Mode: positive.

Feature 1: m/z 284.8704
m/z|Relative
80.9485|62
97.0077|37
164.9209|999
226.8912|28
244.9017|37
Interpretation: Likely inorganic or metal-containing ion. Observed at 2066 s. Collision energy 27.5.

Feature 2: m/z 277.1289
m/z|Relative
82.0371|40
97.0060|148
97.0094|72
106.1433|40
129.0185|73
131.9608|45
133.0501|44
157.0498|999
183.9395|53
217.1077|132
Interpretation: Likely Triethyl citrate, CCOC(=O)CC(O)(CC(=O)OCC)C(=O)OCC (C12H20O7, [M+H]+). Observed at 2067 s. Collision energy 27.5.
Peak formulas, by exact mass: 129.0185 = C5H5O4+ (loss of C7H16O3); 133.0501 = C5H9O4+ (loss of C7H12O3); 157.0498 = C7H9O4+ (loss of C5H12O3); 217.1077 = C10H17O5+ (loss of C2H4O2)
Chance of each structure for C12H20O7 [M+H]+: Triethyl citrate, CCOC(=O)CC(O)(CC(=O)OCC)C(=O)OCC (0.84); other (0.16)

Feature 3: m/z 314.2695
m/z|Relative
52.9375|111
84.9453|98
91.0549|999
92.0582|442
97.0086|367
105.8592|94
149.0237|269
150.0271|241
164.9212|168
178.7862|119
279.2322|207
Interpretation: A weak lead: FA 18:2;O, C18H32O3, [M+NH4]+. The spectrum may be mixed. Observed at 2064 s. Collision energy 27.5.

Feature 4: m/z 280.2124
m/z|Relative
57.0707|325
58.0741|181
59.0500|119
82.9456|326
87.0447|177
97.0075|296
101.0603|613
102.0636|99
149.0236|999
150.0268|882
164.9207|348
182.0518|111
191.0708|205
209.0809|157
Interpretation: Best ion formula, uncertain: C13H30NO5+. The spectrum may be mixed. Observed at 2067 s. Collision energy 27.5.

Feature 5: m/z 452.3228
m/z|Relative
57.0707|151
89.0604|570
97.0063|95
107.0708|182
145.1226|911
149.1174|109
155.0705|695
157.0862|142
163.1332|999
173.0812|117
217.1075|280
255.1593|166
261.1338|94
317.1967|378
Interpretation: [M+NH4]+ of C22H42O8; best candidate, uncertain: Bis[2-(2-butoxyethoxy)ethyl] hexandioate, CCCCOCCOCCOC(=O)CCCCC(=O)OCCOCCOCCCC. Observed at 2065 s. Collision energy 27.5.
Peak formulas, by exact mass: 57.0707 = C4H9+; 89.0604 = C4H9O2+; 107.0708 = C4H11O3+; 145.1226 = C8H17O2+; 149.1174 = C7H17O3+; 155.0705 = C8H11O3+; 157.0862 = C8H13O3+; 163.1332 = C8H19O3+; 173.0812 = C8H13O4+; 217.1075 = C10H17O5+
Chance of each structure for C22H42O8 [M+NH4]+: Bis[2-(2-butoxyethoxy)ethyl] hexandioate, CCCCOCCOCCOC(=O)CCCCC(=O)OCCOCCOCCCC (0.69); other (0.31)

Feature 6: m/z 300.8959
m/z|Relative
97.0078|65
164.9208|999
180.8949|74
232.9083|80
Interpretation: Likely inorganic or metal-containing ion. The spectrum may be mixed. Observed at 2068 s. Collision energy 27.5.

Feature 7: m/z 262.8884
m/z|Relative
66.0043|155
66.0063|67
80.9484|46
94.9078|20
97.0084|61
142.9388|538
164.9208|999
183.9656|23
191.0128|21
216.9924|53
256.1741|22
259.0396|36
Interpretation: Likely inorganic or metal-containing ion. Observed at 2065 s. Collision energy 27.5.

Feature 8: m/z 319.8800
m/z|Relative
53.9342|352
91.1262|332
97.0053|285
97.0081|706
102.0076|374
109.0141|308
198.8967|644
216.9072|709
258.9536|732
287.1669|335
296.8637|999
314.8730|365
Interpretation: Likely inorganic or metal-containing ion. The spectrum may be mixed. Observed at 2064 s. Collision energy 27.5.

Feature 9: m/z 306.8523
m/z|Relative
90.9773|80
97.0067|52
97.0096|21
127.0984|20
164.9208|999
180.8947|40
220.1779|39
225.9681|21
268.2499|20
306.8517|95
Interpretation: Likely inorganic or metal-containing ion. Observed at 2069 s. Collision energy 27.5.

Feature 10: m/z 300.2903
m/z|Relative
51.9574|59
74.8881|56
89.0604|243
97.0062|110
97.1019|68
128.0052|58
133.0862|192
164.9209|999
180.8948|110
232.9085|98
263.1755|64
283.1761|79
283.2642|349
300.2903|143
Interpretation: Best ion formula, uncertain: C18H38NO2+. Much of the strong signal is not assigned to this ion. The spectrum may be mixed. Observed at 2064 s. Collision energy 27.5.

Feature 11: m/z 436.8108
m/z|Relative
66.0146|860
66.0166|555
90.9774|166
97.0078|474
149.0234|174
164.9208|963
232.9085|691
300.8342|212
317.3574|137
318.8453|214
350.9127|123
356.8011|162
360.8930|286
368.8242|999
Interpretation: Likely inorganic or metal-containing ion. The spectrum may be mixed. Observed at 2064 s. Collision energy 27.5.

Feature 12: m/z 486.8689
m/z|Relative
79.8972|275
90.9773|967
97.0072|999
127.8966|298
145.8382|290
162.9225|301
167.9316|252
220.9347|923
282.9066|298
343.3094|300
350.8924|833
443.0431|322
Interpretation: Likely inorganic or metal-containing ion. Observed at 2067 s. Collision energy 27.5.

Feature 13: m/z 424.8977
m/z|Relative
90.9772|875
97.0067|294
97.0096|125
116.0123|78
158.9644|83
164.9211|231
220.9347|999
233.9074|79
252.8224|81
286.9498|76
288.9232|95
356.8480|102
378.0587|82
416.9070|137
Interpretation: Likely inorganic or metal-containing ion. A better scan would help confirm this. Observed at 2066 s. Collision energy 27.5.

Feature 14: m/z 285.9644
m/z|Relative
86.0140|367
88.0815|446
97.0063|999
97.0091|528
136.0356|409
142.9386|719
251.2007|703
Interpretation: Likely inorganic or metal-containing ion. A better scan would help confirm this. The spectrum may be mixed. Observed at 2067 s. Collision energy 27.5.

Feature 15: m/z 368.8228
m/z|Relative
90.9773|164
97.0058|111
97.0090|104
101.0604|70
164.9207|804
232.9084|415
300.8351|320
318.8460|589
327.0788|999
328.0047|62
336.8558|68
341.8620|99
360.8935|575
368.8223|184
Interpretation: Likely inorganic or metal-containing ion. The spectrum may be mixed. Observed at 2066 s. Collision energy 27.5.

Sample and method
Organism or sample type: Homo sapiens
Instrument: Thermo Q Exactive Orbitrap
Time: day 19
Extract: hexane phase
Treatment: adipogenic differentiation cocktail
Material: Adipocyte spheroids
Strain: TERT-hWA
Method: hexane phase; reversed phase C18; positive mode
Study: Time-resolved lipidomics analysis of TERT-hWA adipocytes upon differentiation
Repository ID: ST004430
